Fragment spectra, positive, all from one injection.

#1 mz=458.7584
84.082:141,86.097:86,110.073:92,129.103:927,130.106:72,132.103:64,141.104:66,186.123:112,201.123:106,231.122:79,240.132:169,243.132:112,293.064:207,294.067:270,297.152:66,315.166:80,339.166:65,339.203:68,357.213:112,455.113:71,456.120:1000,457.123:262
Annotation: By mass alone: 141.104 C7H13N2O+, 86.097 C5H12N+, 84.082 C5H10N+. Formula: undetermined. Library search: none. Elutes at 1.0 min.

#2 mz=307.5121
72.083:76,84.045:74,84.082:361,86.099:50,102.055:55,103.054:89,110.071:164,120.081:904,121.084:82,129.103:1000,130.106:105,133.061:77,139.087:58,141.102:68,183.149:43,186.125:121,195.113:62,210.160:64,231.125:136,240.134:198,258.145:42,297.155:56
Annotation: By mass alone: 102.055 C4H8NO2+, 84.082 C5H10N+, 84.045 C4H6NO+. Possible markers: 84.082 (lysine or pipecolate immonium). Formula: undetermined. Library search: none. Elutes at 1.0 min.

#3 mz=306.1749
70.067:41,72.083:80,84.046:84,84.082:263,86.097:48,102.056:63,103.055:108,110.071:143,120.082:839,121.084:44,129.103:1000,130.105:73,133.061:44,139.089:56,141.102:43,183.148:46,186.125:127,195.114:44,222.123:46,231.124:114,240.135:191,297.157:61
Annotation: By mass alone: 120.082 C8H10N+, 103.055 C8H7+, 102.056 C4H8NO2+, 84.082 C5H10N+, 84.046 C4H6NO+. Possible markers: 120.082 (phenylalanine immonium), 84.082 (lysine or pipecolate immonium). Formula: undetermined. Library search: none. Elutes at 1.1 min.

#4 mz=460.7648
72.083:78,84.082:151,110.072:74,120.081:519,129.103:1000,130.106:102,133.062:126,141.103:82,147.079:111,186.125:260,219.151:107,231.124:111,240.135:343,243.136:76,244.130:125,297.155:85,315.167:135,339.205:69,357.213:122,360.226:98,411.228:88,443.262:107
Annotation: By mass alone: 120.081 C8H10N+, 84.082 C5H10N+. Possible markers: 120.081 (phenylalanine immonium), 84.082 (lysine or pipecolate immonium). Formula: undetermined. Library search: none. Elutes at 1.1 min.

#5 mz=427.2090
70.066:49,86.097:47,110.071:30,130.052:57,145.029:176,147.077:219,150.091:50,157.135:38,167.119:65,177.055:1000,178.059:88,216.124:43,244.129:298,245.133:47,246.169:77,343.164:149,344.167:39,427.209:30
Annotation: C20H31N2O8+; most likely C20H30N2O8 as [M+H]+. No structure assigned. Elutes at 1.1 min.
Structure candidates for C20H30N2O8 [M+H]+, most likely first: COc1cc(C=CC(=O)NCCCCNCC(=O)C(O)C(O)C(O)CO)ccc1O (in silico) (21%); something else (79%)
Peak assignments: m/z 427.209 C20H31N2O8+ (precursor); m/z 246.169 C12H24NO4+; m/z 216.124 C10H18NO4+; m/z 177.055 C10H9O3+; m/z 167.119 C9H15N2O+; m/z 150.091 C9H12NO+; m/z 147.077 C5H11N2O3+; m/z 145.029 C9H5O2+; m/z 86.097 C5H12N+; m/z 70.066 C4H8N+

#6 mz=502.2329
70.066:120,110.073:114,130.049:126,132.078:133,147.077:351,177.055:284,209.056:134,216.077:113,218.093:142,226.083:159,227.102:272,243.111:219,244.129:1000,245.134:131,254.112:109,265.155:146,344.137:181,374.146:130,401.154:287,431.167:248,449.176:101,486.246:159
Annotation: By mass alone: 70.066 C4H8N+. Formula: undetermined. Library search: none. Elutes at 1.1 min.

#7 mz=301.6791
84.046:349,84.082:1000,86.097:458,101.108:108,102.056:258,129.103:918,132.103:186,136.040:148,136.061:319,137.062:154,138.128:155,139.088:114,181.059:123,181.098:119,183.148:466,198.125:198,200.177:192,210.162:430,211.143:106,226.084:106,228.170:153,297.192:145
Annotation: By mass alone: 101.108 C5H13N2+, 86.097 C5H12N+, 84.082 C5H10N+, 84.046 C4H6NO+. Possible markers: 86.097 (leucine or isoleucine immonium), 84.082 (lysine or pipecolate immonium), 84.046 (glutamate or glutamine fragment). Formula: undetermined. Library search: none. Elutes at 1.2 min.

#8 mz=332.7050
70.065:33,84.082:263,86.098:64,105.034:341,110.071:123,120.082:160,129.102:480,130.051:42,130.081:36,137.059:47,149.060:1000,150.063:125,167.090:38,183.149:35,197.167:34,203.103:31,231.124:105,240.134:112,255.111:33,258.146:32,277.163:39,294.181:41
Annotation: By mass alone: 120.082 C8H10N+, 86.098 C5H12N+, 84.082 C5H10N+. Possible markers: 120.082 (phenylalanine immonium), 84.082 (lysine or pipecolate immonium). Formula: undetermined. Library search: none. Elutes at 1.2 min.

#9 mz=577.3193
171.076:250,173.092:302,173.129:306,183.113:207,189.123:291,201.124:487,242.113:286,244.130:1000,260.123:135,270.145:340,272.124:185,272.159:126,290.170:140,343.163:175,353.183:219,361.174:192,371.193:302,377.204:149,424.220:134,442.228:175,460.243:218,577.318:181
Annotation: [M+H]+ of C24H44N6O10; a weak lead is CC(NC(=O)C(NC(=O)C(CO)NC(=O)C(NC(=O)C(N)C(C)C)C(C)O)C(C)O)C(=O)NC(C(=O)O)C(C)C or something close to it. Class: Carboxylic acids and derivatives. Elutes at 1.2 min.
Structure candidates for C24H44N6O10 [M+H]+, most likely first: CC(NC(=O)C(NC(=O)C(CO)NC(=O)C(NC(=O)C(N)C(C)C)C(C)O)C(C)O)C(=O)NC(C(=O)O)C(C)C (69%); something else (31%)
Peak assignments: m/z 577.318 C24H45N6O10+ (precursor); m/z 460.243 C19H34N5O8+; m/z 424.220 C18H34NO10+; m/z 377.204 C15H29N4O7+; m/z 361.174 C14H25N4O7+; m/z 290.170 C12H24N3O5+; m/z 272.124 C11H18N3O5+; m/z 270.145 C12H20N3O4+; m/z 244.130 C10H18N3O4+; m/z 201.124 C9H17N2O3+; m/z 189.123 C8H17N2O3+; m/z 183.113 C9H15N2O2+; m/z 173.129 C8H17N2O2+; m/z 173.092 C7H13N2O3+; m/z 171.076 C7H11N2O3+

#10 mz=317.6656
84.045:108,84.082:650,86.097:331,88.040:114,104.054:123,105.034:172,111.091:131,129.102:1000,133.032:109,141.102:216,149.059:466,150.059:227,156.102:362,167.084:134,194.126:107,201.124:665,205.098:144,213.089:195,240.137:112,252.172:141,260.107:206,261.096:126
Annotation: By mass alone: 88.040 C3H6NO2+, 86.097 C5H12N+, 84.082 C5H10N+, 84.045 C4H6NO+. Possible markers: 86.097 (leucine or isoleucine immonium), 84.082 (lysine or pipecolate immonium). Formula: undetermined. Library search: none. Elutes at 1.2 min.

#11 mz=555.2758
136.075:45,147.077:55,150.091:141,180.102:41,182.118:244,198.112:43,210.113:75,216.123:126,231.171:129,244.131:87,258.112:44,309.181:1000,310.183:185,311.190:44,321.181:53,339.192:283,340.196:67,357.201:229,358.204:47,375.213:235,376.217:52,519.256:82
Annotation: Neutral losses: C6H12O6 to 375.213, C12H20O10 to 231.171. Ranked ion formulas (unconfirmed): C27H43N2O8S+ (score 0.10, explains 100%). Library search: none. Elutes at 1.2 min.

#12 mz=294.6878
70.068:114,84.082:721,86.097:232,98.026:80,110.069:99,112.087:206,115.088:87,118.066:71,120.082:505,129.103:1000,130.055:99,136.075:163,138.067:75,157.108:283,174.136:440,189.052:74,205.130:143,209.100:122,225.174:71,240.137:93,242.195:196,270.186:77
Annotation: By mass alone: 86.097 C5H12N+, 84.082 C5H10N+. Possible markers: 86.097 (leucine or isoleucine immonium), 84.082 (lysine or pipecolate immonium). Formula: undetermined. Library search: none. Elutes at 1.3 min.

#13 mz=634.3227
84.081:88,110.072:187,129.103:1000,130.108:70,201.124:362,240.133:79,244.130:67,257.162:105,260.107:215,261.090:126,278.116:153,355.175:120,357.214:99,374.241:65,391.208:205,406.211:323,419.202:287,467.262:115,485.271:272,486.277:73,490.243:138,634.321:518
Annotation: C26H48N7O9S+; most likely C26H47N7O9S as [M+H]+. No structure assigned. Class: Polypeptides. Elutes at 1.3 min.
Peak assignments: m/z 634.321 C26H48N7O9S+ (precursor); m/z 419.202 C18H31N2O9+; m/z 257.162 C11H21N4O3+; m/z 201.124 C9H17N2O3+; m/z 129.103 C6H13N2O+; m/z 110.072 C5H8N3+; m/z 84.081 C5H10N+

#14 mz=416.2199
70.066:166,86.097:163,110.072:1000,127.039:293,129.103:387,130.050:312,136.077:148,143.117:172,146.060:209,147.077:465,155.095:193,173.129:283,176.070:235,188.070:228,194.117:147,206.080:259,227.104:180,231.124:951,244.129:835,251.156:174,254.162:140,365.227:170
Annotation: By mass alone: 136.077 C8H10NO+, 86.097 C5H12N+, 70.066 C4H8N+. Possible markers: 86.097 (leucine or isoleucine immonium), 70.066 (proline immonium). Formula: undetermined. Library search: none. Elutes at 1.4 min.

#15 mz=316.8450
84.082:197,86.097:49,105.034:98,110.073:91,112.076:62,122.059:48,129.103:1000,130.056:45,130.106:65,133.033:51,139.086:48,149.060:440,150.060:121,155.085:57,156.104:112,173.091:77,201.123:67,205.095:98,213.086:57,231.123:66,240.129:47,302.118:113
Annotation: By mass alone: 84.082 C5H10N+. Possible markers: 84.082 (lysine or pipecolate immonium). Formula: undetermined. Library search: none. Elutes at 1.4 min.

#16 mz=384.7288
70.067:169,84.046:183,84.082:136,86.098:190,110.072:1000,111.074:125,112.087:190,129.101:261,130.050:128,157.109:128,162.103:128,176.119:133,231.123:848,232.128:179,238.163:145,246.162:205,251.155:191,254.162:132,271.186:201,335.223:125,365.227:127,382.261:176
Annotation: By mass alone: 130.050 C5H8NO3+, 86.098 C5H12N+, 84.082 C5H10N+, 84.046 C4H6NO+, 70.067 C4H8N+. Possible markers: 86.098 (leucine or isoleucine immonium), 84.046 (glutamate or glutamine fragment), 70.067 (proline immonium). Formula: undetermined. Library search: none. Elutes at 1.5 min.

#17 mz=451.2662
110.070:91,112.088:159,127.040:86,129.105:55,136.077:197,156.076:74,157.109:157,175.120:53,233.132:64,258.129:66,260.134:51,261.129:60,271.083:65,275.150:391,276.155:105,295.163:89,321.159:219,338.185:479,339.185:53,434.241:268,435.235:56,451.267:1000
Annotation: [M+H]+ of C21H34N6O5; a weak lead is Arg-Tyr-Ile, CCC(C)C(NC(=O)C(Cc1ccc(O)cc1)NC(=O)C(N)CCCN=C(N)N)C(=O)O or something close to it. Class: Polypeptides. Elutes at 1.5 min.
Structure candidates for C21H34N6O5 [M+H]+, most likely first: Arg-Tyr-Ile, CCC(C)C(NC(=O)C(Cc1ccc(O)cc1)NC(=O)C(N)CCCN=C(N)N)C(=O)O (5%); Arg-Tyr-Leu, CC(C)CC(NC(=O)C(Cc1ccc(O)cc1)NC(=O)C(N)CCCN=C(N)N)C(=O)O (5%); something else (90%)
Peak assignments: m/z 451.267 C21H35N6O5+ (precursor); m/z 435.235 C20H31N6O5+ (CH4 lost); m/z 434.241 C21H32N5O5+ (NH3 lost); m/z 295.163 C15H23N2O4+; m/z 275.150 C14H19N4O2+; m/z 260.134 C9H18N5O4+; m/z 175.120 C6H15N4O2+; m/z 157.109 C6H13N4O+; m/z 136.077 C8H10NO+; m/z 127.040 C6H7O3+; m/z 112.088 C5H10N3+

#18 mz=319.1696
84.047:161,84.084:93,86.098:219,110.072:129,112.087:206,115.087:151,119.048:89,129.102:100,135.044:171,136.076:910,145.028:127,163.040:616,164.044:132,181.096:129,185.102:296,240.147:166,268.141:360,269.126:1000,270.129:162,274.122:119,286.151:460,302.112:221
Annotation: By mass alone: 115.087 C5H11N2O+, 86.098 C5H12N+. Possible markers: 86.098 (leucine or isoleucine immonium). Formula: undetermined. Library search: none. Elutes at 1.6 min.

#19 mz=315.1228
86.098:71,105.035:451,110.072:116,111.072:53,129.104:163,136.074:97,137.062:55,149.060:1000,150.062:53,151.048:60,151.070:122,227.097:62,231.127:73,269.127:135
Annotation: By mass alone: 129.104 C6H13N2O+, 86.098 C5H12N+. Formula: undetermined. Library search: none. Elutes at 1.6 min.

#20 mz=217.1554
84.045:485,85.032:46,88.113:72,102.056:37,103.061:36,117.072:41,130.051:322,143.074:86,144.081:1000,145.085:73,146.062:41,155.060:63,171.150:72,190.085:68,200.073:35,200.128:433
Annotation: C10H21N2O3+; most likely C10H20N2O3 as [M+H]+. No structure assigned. Class: Carboxylic acids and derivatives. Elutes at 1.6 min.
Structure candidates for C10H20N2O3 [M+H]+, most likely first: 2-amino-5-oxo-5-(pentylamino)pentanoic acid, CCCCCNC(=O)CCC(N)C(=O)O (18%); 2-amino-5-(2-methylbutylamino)-5-oxopentanoic acid, CCC(C)CNC(=O)CCC(N)C(=O)O (in silico) (7%); CC(C)CCNC(=O)CCC(N)C(=O)O (in silico) (5%); something else (70%)
Peak assignments: m/z 200.128 C10H18NO3+ (NH3 lost); m/z 171.150 C9H19N2O+ (CH2O2 lost); m/z 130.051 C5H8NO3+ (C5H13N lost); m/z 88.113 C5H14N+; m/z 84.045 C4H6NO+

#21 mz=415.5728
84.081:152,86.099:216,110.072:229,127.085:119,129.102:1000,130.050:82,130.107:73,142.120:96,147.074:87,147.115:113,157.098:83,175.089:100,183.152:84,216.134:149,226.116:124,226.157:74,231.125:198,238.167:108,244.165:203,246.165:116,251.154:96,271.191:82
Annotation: By mass alone: 84.081 C5H10N+. Possible markers: 84.081 (lysine or pipecolate immonium). Formula: undetermined. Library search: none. Elutes at 1.6 min.

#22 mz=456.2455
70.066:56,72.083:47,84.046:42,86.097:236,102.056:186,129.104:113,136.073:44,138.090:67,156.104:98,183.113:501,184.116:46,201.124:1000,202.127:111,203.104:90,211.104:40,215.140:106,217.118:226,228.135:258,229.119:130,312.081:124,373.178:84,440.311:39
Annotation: By mass alone: 156.104 C8H14NO2+, 102.056 C4H8NO2+, 86.097 C5H12N+, 70.066 C4H8N+. Possible markers: 86.097 (leucine or isoleucine immonium). Formula: undetermined. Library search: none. Elutes at 1.8 min.

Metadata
Source given for the study: food metagenome
Mass spectrometer: maXis
Preparation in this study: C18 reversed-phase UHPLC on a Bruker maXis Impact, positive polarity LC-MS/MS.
Run details: material: home made stuffed peppers (cumin, salt, pepper, creamcheese, chedar cheese, mozerella cheese, bacon, jalipino peppers); setting: food; method: maXis Impact C18 RP-UHPLC positive mode
Data set: GFOP CMI workshop test data
